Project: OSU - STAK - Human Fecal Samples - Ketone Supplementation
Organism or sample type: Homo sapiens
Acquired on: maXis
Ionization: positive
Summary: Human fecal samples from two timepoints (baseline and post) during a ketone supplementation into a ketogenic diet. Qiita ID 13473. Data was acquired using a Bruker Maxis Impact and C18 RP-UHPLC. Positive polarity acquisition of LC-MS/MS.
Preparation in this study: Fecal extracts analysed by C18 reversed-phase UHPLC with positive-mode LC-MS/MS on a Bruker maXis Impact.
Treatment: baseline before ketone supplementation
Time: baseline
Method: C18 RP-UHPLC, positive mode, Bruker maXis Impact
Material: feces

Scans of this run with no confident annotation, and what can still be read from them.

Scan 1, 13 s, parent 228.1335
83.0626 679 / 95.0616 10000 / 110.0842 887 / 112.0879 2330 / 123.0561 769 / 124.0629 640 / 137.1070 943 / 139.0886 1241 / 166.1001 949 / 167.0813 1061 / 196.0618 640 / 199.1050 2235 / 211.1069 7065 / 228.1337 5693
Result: Best ion formula, uncertain: C10H18N3O3+. This spectrum alone may not be enough to confirm it.

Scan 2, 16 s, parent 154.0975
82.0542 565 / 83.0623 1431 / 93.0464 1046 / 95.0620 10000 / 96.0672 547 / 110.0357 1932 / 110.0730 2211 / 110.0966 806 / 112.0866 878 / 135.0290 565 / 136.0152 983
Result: Small ions: 112.0866 C5H10N3+, 110.0966 C7H12N+. No confident formula. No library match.

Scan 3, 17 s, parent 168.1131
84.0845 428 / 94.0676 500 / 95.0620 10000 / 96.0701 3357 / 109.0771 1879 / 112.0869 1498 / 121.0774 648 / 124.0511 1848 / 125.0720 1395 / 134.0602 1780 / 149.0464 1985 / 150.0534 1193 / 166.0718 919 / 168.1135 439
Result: Composition C8H14N3O+; not identified further. This scan alone may not settle the call. Some main peaks are unassigned, so the spectrum may be mixed.

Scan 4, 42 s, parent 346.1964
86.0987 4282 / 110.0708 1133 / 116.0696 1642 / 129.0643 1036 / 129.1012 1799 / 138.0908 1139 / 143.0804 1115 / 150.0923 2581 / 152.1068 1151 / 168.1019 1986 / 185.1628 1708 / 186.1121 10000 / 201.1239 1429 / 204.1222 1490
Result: Best ion formula, uncertain: C15H28N3O6+. (p = 0.54).
Assigned peaks: 110.0708: C5H8N3+; 138.0908: C8H12NO+; 150.0923: C9H12NO+; 152.1068: C9H14NO+; 168.1019: C9H14NO2+; 186.1121: C9H16NO3+; 201.1239: C9H17N2O3+; 204.1222: C9H18NO4+

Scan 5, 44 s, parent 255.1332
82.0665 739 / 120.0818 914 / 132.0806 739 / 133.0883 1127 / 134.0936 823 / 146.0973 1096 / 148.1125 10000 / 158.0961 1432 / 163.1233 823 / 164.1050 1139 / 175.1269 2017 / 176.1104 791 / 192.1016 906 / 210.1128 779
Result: C12H19N2O4+; most likely C12H18N2O4 as [M+H]+. No structure assigned. (p = 0.87).
Assigned peaks: 132.0806: C9H10N+; 133.0883: C9H11N+•; 146.0973: C10H12N+; 148.1125: C10H14N+; 158.0961: C11H12N+ (loss of CH7NO4); 163.1233: C10H15N2+ (loss of C2H4O4); 192.1016: C11H14NO2+ (loss of CH5NO2); 210.1128: C11H16NO3+ (loss of CH3NO)
Possible structures for C12H18N2O4 [M+H]+ (probability): 0.30 pyrraline, NC(CCCCn1c(C=O)ccc1CO)C(=O)O; 0.70 other

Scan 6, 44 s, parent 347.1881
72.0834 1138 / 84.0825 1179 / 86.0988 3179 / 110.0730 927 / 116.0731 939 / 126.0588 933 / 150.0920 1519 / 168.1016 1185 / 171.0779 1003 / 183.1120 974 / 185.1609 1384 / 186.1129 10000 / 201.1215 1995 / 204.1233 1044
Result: Small ions: 150.0920 C9H12NO+. No confident formula. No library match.

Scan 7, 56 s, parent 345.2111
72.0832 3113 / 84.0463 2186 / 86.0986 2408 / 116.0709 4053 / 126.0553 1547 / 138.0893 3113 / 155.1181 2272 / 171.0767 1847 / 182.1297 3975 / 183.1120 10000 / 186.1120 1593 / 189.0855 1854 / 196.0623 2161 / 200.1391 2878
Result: Tentatively Gln-Val-Val, CC(C)C(NC(=O)C(NC(=O)C(N)CCC(N)=O)C(C)C)C(=O)O or a related isomer (C15H28N4O5, [M+H]+). (p = 0.50).
Assigned peaks: 116.0709: C5H10NO2+; 126.0553: C6H8NO2+; 138.0893: C6H10N4+•; 155.1181: C8H15N2O+; 171.0767: C7H11N2O3+; 182.1297: C9H16N3O+; 183.1120: C9H15N2O2+; 186.1120: C9H16NO3+; 200.1391: C9H18N3O2+
Possible structures for C15H28N4O5 [M+H]+ (probability): 0.39 Gln-Val-Val, CC(C)C(NC(=O)C(NC(=O)C(N)CCC(N)=O)C(C)C)C(=O)O; 0.61 other

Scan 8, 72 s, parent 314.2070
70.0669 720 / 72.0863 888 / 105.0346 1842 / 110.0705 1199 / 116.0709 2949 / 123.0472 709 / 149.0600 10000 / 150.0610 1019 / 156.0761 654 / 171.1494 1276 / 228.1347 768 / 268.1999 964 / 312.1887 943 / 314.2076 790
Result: Best ion formula, uncertain: C15H28N3O4+. This spectrum alone may not be enough to confirm it. (p = 0.55).
Assigned peaks: 110.0705: C5H8N3+; 116.0709: C5H10NO2+; 149.0600: C9H9O2+; 156.0761: C6H10N3O2+; 171.1494: C9H19N2O+; 228.1347: C10H18N3O3+ (loss of C5H10O); 314.2076: precursor
Possible structures for C15H27N3O4 [M+H]+ (probability): 0.12 Val-Val-Pro, CC(C)C(N)C(=O)NC(C(=O)N1CCCC1C(=O)O)C(C)C; 0.88 other

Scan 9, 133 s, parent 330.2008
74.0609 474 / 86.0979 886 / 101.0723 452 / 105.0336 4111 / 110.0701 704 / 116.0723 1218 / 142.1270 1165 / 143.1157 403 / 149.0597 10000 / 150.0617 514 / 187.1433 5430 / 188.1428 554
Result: Best ion formula, uncertain: C15H28N3O5+. This spectrum alone may not be enough to confirm it. (p = 0.55).
Assigned peaks: 74.0609: C3H8NO+; 105.0336: C7H5O+; 149.0597: C9H9O2+; 187.1433: C9H19N2O2+; 188.1428: C13H18N+

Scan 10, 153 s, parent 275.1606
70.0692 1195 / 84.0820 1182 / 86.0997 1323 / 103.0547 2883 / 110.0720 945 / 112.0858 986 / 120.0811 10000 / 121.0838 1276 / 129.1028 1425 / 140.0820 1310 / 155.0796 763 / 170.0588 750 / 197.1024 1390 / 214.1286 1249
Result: Losses from the precursor: C6H10O4 to 129.1028. Small ions: 129.1028 C6H13N2O+. No confident formula. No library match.

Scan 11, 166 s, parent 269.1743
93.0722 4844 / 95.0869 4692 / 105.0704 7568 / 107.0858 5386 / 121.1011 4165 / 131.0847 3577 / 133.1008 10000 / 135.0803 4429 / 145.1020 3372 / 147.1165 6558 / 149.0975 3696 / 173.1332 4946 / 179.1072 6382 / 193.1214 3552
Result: Small ions: 147.1165 C11H15+, 133.1008 C10H13+, 121.1011 C9H13+, 107.0858 C8H11+, 105.0704 C8H9+. No confident formula. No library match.

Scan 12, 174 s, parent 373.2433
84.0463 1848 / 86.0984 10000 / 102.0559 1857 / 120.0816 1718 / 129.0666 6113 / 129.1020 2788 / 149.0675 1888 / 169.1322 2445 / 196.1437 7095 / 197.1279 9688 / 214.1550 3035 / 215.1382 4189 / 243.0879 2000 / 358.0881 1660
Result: C17H33N4O5+; most likely C17H32N4O5 as [M+H]+. No structure assigned. (p = 0.96).
Assigned peaks: 102.0559: C4H8NO2+; 120.0816: C8H10N+; 129.0666: C5H9N2O2+; 129.1020: C6H13N2O+; 196.1437: C10H18N3O+; 197.1279: C10H17N2O2+; 214.1550: C10H20N3O2+; 215.1382: C10H19N2O3+

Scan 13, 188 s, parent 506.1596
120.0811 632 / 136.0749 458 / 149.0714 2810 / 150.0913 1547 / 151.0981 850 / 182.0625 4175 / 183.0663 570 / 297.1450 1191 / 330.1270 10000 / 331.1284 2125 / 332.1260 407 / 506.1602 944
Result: C23H28N3O8S+; most likely C23H27N3O8S as [M+H]+. No structure assigned. Class: Benzimidazoles. (p = 0.77).
Assigned peaks: 120.0811: C8H10N+; 136.0749: C8H10NO+; 149.0714: C8H9N2O+; 150.0913: C9H12NO+; 182.0625: C9H12NOS+; 297.1450: C14H21N2O5+; 330.1270: C17H20N3O2S+; 332.1260: C13H22N3O5S+; 506.1602: precursor

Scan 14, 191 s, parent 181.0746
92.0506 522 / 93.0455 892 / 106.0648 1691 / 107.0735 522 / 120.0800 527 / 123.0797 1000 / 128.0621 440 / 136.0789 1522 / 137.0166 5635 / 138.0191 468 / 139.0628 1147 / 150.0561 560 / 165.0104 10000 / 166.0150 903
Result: Small ions: 106.0648 C7H8N+. No confident formula. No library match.

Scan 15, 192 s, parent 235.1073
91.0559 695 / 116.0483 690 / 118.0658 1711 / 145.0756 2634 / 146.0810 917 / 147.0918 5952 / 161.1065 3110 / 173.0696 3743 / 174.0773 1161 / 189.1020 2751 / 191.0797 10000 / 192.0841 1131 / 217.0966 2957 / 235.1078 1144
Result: Composition C12H15N2O3+; not identified further. (p = 1.00).
Assigned peaks: 118.0658: C8H8N+; 145.0756: C9H9N2+ (loss of C3H6O3); 147.0918: C9H11N2+ (loss of C3H4O3); 161.1065: C10H13N2+ (loss of C2H2O3); 189.1020: C11H13N2O+ (loss of CH2O2); 217.0966: C12H13N2O2+ (loss of H2O); 235.1078: precursor

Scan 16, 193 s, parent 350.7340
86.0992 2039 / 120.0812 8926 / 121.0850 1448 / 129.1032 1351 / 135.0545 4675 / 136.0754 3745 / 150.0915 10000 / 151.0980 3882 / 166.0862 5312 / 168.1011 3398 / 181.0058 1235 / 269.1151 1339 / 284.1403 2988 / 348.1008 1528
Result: Small ions: 150.0915 C9H12NO+, 120.0812 C8H10N+. No confident formula. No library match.

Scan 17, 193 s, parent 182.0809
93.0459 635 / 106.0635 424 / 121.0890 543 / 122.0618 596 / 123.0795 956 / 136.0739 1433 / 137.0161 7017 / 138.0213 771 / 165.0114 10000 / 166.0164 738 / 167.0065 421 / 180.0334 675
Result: Best ion formula, uncertain: C9H12NO3+. Some main peaks are unassigned, so the spectrum may be mixed.

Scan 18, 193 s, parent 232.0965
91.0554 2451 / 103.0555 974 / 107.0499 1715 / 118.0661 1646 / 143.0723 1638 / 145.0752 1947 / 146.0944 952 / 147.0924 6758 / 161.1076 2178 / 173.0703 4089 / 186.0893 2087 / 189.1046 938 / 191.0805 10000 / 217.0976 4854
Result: Best ion formula, uncertain: C13H14NO3+. This spectrum alone may not be enough to confirm it. Some main peaks are unassigned, so the spectrum may be mixed.

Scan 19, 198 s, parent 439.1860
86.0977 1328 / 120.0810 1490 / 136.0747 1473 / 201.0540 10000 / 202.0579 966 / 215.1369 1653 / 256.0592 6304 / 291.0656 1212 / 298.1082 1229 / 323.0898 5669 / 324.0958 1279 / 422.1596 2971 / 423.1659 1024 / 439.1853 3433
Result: C24H27N2O6+; most likely C24H26N2O6 as [M+H]+. No structure assigned. (p = 0.83).
Assigned peaks: 120.0810: C8H10N+; 136.0747: C8H10NO+; 201.0540: C12H9O3+; 256.0592: C14H10NO4+; 291.0656: C18H11O4+; 298.1082: C17H16NO4+; 323.0898: C19H15O5+; 422.1596: C24H24NO6+ (loss of NH3); 439.1853: precursor

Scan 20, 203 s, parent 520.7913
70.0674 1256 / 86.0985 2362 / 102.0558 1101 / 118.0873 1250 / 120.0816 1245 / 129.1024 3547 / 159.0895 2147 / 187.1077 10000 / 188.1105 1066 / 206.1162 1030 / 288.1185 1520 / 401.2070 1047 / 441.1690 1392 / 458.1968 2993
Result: Small ions: 129.1024 C6H13N2O+, 120.0816 C8H10N+, 102.0558 C4H8NO2+. No confident formula. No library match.

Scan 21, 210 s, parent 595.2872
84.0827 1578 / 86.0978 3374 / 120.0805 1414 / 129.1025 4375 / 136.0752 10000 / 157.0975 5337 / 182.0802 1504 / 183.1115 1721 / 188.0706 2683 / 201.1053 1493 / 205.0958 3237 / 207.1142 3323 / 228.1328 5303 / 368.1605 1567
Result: Small ions: 129.1025 C6H13N2O+, 120.0805 C8H10N+. No confident formula. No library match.

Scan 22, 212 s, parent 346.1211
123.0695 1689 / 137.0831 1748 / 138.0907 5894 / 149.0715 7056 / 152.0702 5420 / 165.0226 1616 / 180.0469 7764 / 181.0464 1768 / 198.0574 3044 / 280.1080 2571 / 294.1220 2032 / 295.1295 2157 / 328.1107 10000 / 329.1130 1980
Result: Tentatively COc1ccc2nc(SCc3ncc(CO)c(OC)c3C)[nH]c2c1 or a related isomer (C17H19N3O3S, [M+H]+). Class: Benzimidazoles. (p = 0.52).
Assigned peaks: 137.0831: C8H11NO+•; 138.0907: C8H12NO+; 149.0715: C8H9N2O+; 152.0702: C8H10NO2+; 180.0469: C9H10NOS+; 198.0574: C9H12NO2S+; 280.1080: C16H14N3O2+ (loss of CH6OS); 328.1107: C17H18N3O2S+ (loss of H2O)
Possible structures for C17H19N3O3S [M+H]+ (probability): 0.38 COc1ccc2nc(SCc3ncc(CO)c(OC)c3C)[nH]c2c1; 0.05 COc1ccc2nc(SCc3ncc(C)c(OC)c3CO)[nH]c2c1 (in silico); 0.57 other

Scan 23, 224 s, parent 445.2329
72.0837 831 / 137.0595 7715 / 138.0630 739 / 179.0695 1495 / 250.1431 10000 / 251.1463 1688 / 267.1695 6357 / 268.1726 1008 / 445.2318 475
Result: [M+H]+ of C24H32N2O6; best candidate, uncertain: JBIR-94, COc1cc(CCC(=O)NCCCCNC(=O)CCc2ccc(O)c(OC)c2)ccc1O. Class: Phenols. (p = 0.69).
Assigned peaks: 137.0595: C8H9O2+; 179.0695: C10H11O3+; 250.1431: C14H20NO3+; 267.1695: C14H23N2O3+; 445.2318: precursor
Possible structures for C24H32N2O6 [M+H]+ (probability): 0.69 JBIR-94, COc1cc(CCC(=O)NCCCCNC(=O)CCc2ccc(O)c(OC)c2)ccc1O; 0.31 other

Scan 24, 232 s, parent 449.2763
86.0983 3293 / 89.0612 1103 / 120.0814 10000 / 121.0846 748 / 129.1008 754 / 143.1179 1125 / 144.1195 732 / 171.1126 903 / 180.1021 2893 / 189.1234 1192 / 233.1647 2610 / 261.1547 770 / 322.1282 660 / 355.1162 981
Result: Best ion formula, uncertain: C23H37N4O5+. (p = 0.61).
Assigned peaks: 120.0814: C8H10N+; 143.1179: C7H15N2O+; 171.1126: C8H15N2O2+; 180.1021: C10H14NO2+; 189.1234: C8H17N2O3+; 233.1647: C14H21N2O+; 261.1547: C10H21N4O4+

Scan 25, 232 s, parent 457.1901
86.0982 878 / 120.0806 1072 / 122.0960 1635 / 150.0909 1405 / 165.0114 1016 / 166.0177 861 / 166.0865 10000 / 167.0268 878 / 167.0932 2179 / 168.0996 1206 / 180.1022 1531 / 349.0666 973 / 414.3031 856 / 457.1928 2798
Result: Small ions: 122.0960 C8H12N+, 120.0806 C8H10N+. Ranked ion formulas (unconfirmed): C23H29N4O4S+ 0.12. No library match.

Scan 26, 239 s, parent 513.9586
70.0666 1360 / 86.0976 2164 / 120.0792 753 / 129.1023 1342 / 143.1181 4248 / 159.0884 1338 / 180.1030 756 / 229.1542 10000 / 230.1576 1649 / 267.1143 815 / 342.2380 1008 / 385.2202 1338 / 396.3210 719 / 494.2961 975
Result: Small ions: 143.1181 C7H15N2O+, 129.1023 C6H13N2O+. No confident formula. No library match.

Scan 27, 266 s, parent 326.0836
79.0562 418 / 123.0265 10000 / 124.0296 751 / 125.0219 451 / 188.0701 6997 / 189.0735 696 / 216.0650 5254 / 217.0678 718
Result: Best ion formula, uncertain: C18H16NO3S+. (p = 0.50).
Assigned peaks: 123.0265: C7H7S+; 188.0701: C11H10NO2+; 216.0650: C12H10NO3+

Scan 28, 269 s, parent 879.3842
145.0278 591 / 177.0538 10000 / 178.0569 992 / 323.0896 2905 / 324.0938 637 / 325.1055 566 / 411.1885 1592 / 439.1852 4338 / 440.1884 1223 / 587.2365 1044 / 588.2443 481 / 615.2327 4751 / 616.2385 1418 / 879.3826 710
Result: C48H55N4O12+; most likely C48H54N4O12 as [M+H]+. No structure assigned. (p = 0.73).
Assigned peaks: 145.0278: C9H5O2+; 177.0538: C10H9O3+; 323.0896: C17H13N3O4+•; 411.1885: C18H27N4O7+; 439.1852: C24H27N2O6+; 588.2443: C30H38NO11+; 879.3826: precursor

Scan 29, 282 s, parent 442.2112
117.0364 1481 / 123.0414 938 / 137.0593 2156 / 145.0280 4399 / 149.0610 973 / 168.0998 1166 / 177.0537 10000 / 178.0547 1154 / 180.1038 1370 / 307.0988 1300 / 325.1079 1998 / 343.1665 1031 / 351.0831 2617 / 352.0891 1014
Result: No confident formula. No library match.
